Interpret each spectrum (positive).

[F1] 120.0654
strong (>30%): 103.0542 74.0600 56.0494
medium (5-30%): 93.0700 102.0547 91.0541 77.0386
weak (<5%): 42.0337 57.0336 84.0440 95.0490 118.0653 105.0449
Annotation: The ion is C4H10NO3+. Possibly formed in the source. RT 682 s. Energy setting: 50.

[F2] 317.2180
strong (>30%): 84.0806 [C5H10N+] 86.0963 [C5H12N+] 143.1182 [C7H15N2O+] 129.1021 [C6H13N2O+] 147.1134 [C6H15N2O2+] 130.0859 [C6H12NO2+]
medium (5-30%): 72.0807 [C4H10N+] 75.0551 [C2H7N2O+] 70.0651 [C4H8N+] 69.0701 [C5H9+] 95.0460 149.1379 95.0070
Annotation: [M+H]+ of C14H28N4O4; a weak lead is glycylisoleucyllysine, CCC(C)C(NC(=O)CN)C(=O)NC(CCCCN)C(=O)O or something close to it. Likely class: Polypeptides. Estimated probability 0.51. RT 682 s. Energy setting: 50.
Possible structures for C14H28N4O4 [M+H]+ (probability): glycylisoleucyllysine, CCC(C)C(NC(=O)CN)C(=O)NC(CCCCN)C(=O)O: 9%; glycylleucyllysine, CC(C)CC(NC(=O)CN)C(=O)NC(CCCCN)C(=O)O: 4%; none of these: 87%

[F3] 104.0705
strong (>30%): 56.0494 [C3H6N+ (loss of CH4O2)] 61.0106
medium (5-30%): 104.0710 [precursor] 57.0336 [C3H5O+ (loss of CH5NO)] 87.0440 [C4H7O2+ (loss of NH3)] 74.0600 [C3H8NO+ (loss of CH2O)] 58.0652 [C3H8N+ (loss of CH2O2)]
weak (<5%): 69.0335 43.0178 86.0602 40.0277
Annotation: Ion C4H10NO2+, likely [M+H]+ of C4H9NO2; structure open. Estimated probability 0.86. RT 682 s. Energy setting: 50.
Possible structures for C4H9NO2 [M+H]+ (probability): (3-aminooxetan-3-yl)methanol, NC1(CO)COC1: 11%; none of these: 89%

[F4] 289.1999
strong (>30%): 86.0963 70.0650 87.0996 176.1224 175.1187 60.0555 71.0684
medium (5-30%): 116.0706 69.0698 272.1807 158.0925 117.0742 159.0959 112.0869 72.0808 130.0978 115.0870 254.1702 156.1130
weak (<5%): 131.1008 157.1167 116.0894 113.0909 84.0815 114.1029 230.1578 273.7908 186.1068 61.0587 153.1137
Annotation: Small ions: 158.0925 C6H12N3O2+, 156.1130 C7H14N3O+, 130.0978 C5H12N3O+, 112.0869 C5H10N3+, 86.0963 C5H12N+, 72.0808 C4H10N+, 70.0650 C4H8N+, 69.0698 C5H9+. The spectrum may be mixed. RT 680 s. Energy setting: 50.

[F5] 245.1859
strong (>30%): 86.0964 [C5H12N+] 70.0650 [C4H8N+]
medium (5-30%): 69.0699 [C5H9+]
weak (<5%): 181.0974 120.0808 72.0808
Annotation: [M+H]+ of C12H24N2O3; a weak lead is H-Leu-Ile-OH, CCC(C)C(NC(=O)C(N)CC(C)C)C(=O)O or something close to it. Likely class: Carboxylic acids and derivatives. Estimated probability 0.57. RT 680 s. Energy setting: 50.

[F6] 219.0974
strong (>30%): 84.0443 [C4H6NO+] 74.0599 [C3H8NO+] 148.0604 [C5H10NO4+ (loss of C3H5NO)] 60.0444 [C2H6NO+]
medium (5-30%): 130.0499 [C5H8NO3+ (loss of C3H7NO2)] 86.0962 [C5H12N+] 72.0807 [C4H10N+] 102.0547 [C4H8NO2+] 56.0494 [C3H6N+] 86.0601 [C4H8NO+] 90.0550 [C3H8NO2+] 156.0659 [C7H10NO3+ (loss of CH5NO2)] 118.0860 [C5H12NO2+] 173.1286 132.1018 [C6H14NO2+ (loss of C2HNO3)]
weak (<5%): 68.0495 [C4H6N+]
Annotation: [M+H]+ of C8H14N2O5; a weak lead is Alanine glutamate, CC(N)C(=O)NC(CCC(=O)O)C(=O)O or something close to it. Likely class: Carboxylic acids and derivatives. Estimated probability 0.68. RT 680 s. Energy setting: 50.
Possible structures for C8H14N2O5 [M+H]+ (probability): Alanine glutamate, CC(N)C(=O)NC(CCC(=O)O)C(=O)O: 68%; none of these: 32%

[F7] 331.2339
strong (>30%): 84.0807 [C5H10N+] 129.1022 [C6H13N2O+] 86.0965 [C5H12N+]
medium (5-30%): 130.0863 [C6H12NO2+] 70.0651 [C4H8N+] 147.1128 [C6H15N2O2+] 218.1501 [C9H20N3O3+] 69.0094 315.1552
Annotation: [M+H]+ of C15H30N4O4; a weak lead is Lys-Leu-Ala, CC(C)CC(NC(=O)C(N)CCCCN)C(=O)NC(C)C(=O)O or something close to it. Estimated probability 0.51. RT 682 s. Energy setting: 50.
Possible structures for C15H30N4O4 [M+H]+ (probability): Lys-Ile-Ala, CCC(C)C(NC(=O)C(N)CCCCN)C(=O)NC(C)C(=O)O: 18%; Lys-Leu-Ala, CC(C)CC(NC(=O)C(N)CCCCN)C(=O)NC(C)C(=O)O: 4%; none of these: 78%

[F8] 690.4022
strong (>30%): 231.0983 203.1027 [C8H15N2O4+] 84.0807 [C5H10N+] 330.1656 [C14H24N3O6+] 528.2347 129.1028 [C6H13N2O+] 78.8883 119.0391
medium (5-30%): 86.0969 [C5H12N+]
Annotation: Ion C30H56N7O11+, likely [M+H]+ of C30H55N7O11; structure open. Likely class: Carboxylic acids and derivatives. A better scan would help confirm this. Estimated probability 0.83. RT 681 s. Energy setting: 50.

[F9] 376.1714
strong (>30%): 72.0807 [C4H10N+] 84.0807 [C5H10N+] 129.1020 [C6H13N2O+] 84.0443 [C4H6NO+] 86.0963 [C5H12N+]
medium (5-30%): 130.1063 102.0552 [C4H8NO2+] 201.1237 [C9H17N2O3+] 70.0650 [C4H8N+] 130.0499 [C5H8NO3+] 85.0840 56.0494 [C3H6N+] 148.0608 [C5H10NO4+] 259.0917 [C10H15N2O6+] 116.0706 [C5H10NO2+] 70.0289 [C3H4NO+] 55.0543 [C4H7+] 87.0997 61.0108 81.1100 296.1740
Annotation: Ion C15H26N3O8+, likely [M+H]+ of C15H25N3O8; structure open. Estimated probability 0.86. RT 681 s. Energy setting: 50.

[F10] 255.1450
strong (>30%): 110.0712 [C5H8N3+] 111.0750 157.0806 156.0767 [C6H10N3O2+ (loss of C5H9NO)] 72.0806 [C4H10N+]
medium (5-30%): 73.0842 84.0808 [C5H10N+] 55.0542 [C4H7+] 83.0607 [C4H7N2+]
weak (<5%): 127.0871 [C6H11N2O+] 167.0633 84.0639 54.9842 95.0604 207.2446 93.0457 193.1555
Annotation: [M+H]+ of C11H18N4O3; a weak lead is valylhistidine, CC(C)C(N)C(=O)NC(Cc1cnc[nH]1)C(=O)O or something close to it. Likely class: Carboxylic acids and derivatives. Estimated probability 0.50. RT 679 s. Energy setting: 50.
Possible structures for C11H18N4O3 [M+H]+ (probability): valylhistidine, CC(C)C(N)C(=O)NC(Cc1cnc[nH]1)C(=O)O: 50%; none of these: 50%

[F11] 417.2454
strong (>30%): 70.0650 [C4H8N+]
medium (5-30%): 417.2464 [precursor] 86.0965 [C5H12N+] 84.0807 [C5H10N+] 112.0873 [C5H10N3+] 60.0557 400.2202 304.1677 71.0493 [C4H7O+]
Annotation: [M+H]+ of C17H32N6O6; a weak lead is Arg-Ile-Glu, CCC(C)C(NC(=O)C(N)CCCN=C(N)N)C(=O)NC(CCC(=O)O)C(=O)O or something close to it. Estimated probability 0.51. RT 681 s. Energy setting: 50.

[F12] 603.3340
strong (>30%): 86.0964 [C5H12N+] 84.0807 [C5H10N+] 129.1024 [C6H13N2O+]
medium (5-30%): 70.0287 [C3H4NO+] 84.0444 [C4H6NO+] 102.0553 [C4H8NO2+] 130.0500 [C5H8NO3+] 85.0841 148.0602 [C5H10NO4+] 199.1802 [C11H23N2O+] 70.0652 [C4H8N+] 72.0809 [C4H10N+] 263.0874 [C9H15N2O7+] 217.0813 [C8H13N2O5+] 245.0793 557.8791 347.8080
Annotation: Ion C26H47N6O10+, likely [M+H]+ of C26H46N6O10; structure open. Estimated probability 0.80. RT 681 s. Energy setting: 50.

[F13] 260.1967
strong (>30%): 84.0807 [C5H10N+] 86.0963 [C5H12N+] 130.0862 [C6H12NO2+] 147.1127 [C6H15N2O2+]
medium (5-30%): 129.1021 [C6H13N2O+] 69.0698 [C5H9+]
weak (<5%): 260.1966 [precursor]
Annotation: [M+H]+ of C12H25N3O3; a weak lead is H-Lys-Leu-OH, CC(C)CC(NC(=O)C(N)CCCCN)C(=O)O or something close to it. Likely class: Carboxylic acids and derivatives. Estimated probability 0.56. RT 681 s. Energy setting: 50.
Possible structures for C12H25N3O3 [M+H]+ (probability): H-Lys-Leu-OH, CC(C)CC(NC(=O)C(N)CCCCN)C(=O)O: 56%; Lysyl-Isoleucine, CCC(C)C(NC(=O)C(N)CCCCN)C(=O)O: 4%; none of these: 40%

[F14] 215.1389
strong (>30%): 70.0650 [C4H8N+]
weak (<5%): 215.1392 [precursor] 72.0806 116.0709
Annotation: Likely H-Pro-Val-OH, CC(C)C(NC(=O)C1CCCN1)C(=O)O or a close isomer (C10H18N2O3, [M+H]+). Likely class: Carboxylic acids and derivatives. Estimated probability 0.78. RT 681 s. Energy setting: 50.
Possible structures for C10H18N2O3 [M+H]+ (probability): H-Pro-Val-OH, CC(C)C(NC(=O)C1CCCN1)C(=O)O: 78%; none of these: 22%

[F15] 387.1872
strong (>30%): 84.0807 [C5H10N+] 129.1022 [C6H13N2O+] 84.0442 [C4H6NO+]
medium (5-30%): 130.0862 [C6H12NO2+] 240.1341 [C11H18N3O3+] 387.1876 [precursor] 102.0547 [C4H8NO2+] 147.1123 [C6H15N2O2+]
weak (<5%): 70.0650 [C4H8N+] 56.0495 [C3H6N+] 167.0802 370.1554 222.1224
Annotation: Ion C16H27N4O7+, likely [M+H-H2O]+ of C16H28N4O8; structure open. Estimated probability 0.91. RT 680 s. Energy setting: 50.
Possible structures (probability): NCCCCC(NC(=O)C1CCC(=O)N1)C(=O)NC(CCC(=O)O)C(=O)O as [M+H]+ (in silico): 7%; PyroGlu-Glu-Lys, NCCCCC(NC(=O)C(CCC(=O)O)NC(=O)C1CCC(=O)N1)C(=O)O as [M+H]+: 4%; Glu-Lys-Glu, NCCCCC(NC(=O)C(N)CCC(=O)O)C(=O)NC(CCC(=O)O)C(=O)O as [M+H-H2O]+: 3%; none of these: 86%

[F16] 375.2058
strong (>30%): 129.1021 [C6H13N2O+] 84.0807 [C5H10N+]
medium (5-30%): 86.0963 [C5H12N+] 70.0650 [C4H8N+] 116.0704 [C5H10NO2+] 173.1283 [C8H17N2O2+] 56.0494 [C3H6N+] 175.1189 [C6H15N4O2+] 104.0528 [C4H10NS+] 147.1120 [C6H15N2O2+] 61.0107 [C2H5S+] 72.0808 [C4H10N+] 201.1236 [C9H17N2O3+] 130.0866 [C6H12NO2+]
weak (<5%): 60.0445 [C2H6NO+] 69.0699 60.0556 158.0926 128.1073
Annotation: Ion C16H31N4O4S+, likely [M+H]+ of C16H30N4O4S; structure open. Likely class: Carboxylic acids and derivatives. A better scan would help confirm this. Estimated probability 0.92. RT 680 s. Energy setting: 50.
Possible structures for C16H30N4O4S [M+H]+ (probability): Met-Lys-Pro, CSCCC(N)C(=O)NC(CCCCN)C(=O)N1CCCC1C(=O)O: 39%; none of these: 61%

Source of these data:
Instrument: Thermo Orbitrap Exploris 240
Run type: pooled QC
Sample metadata: material: Bacterial cells
Project: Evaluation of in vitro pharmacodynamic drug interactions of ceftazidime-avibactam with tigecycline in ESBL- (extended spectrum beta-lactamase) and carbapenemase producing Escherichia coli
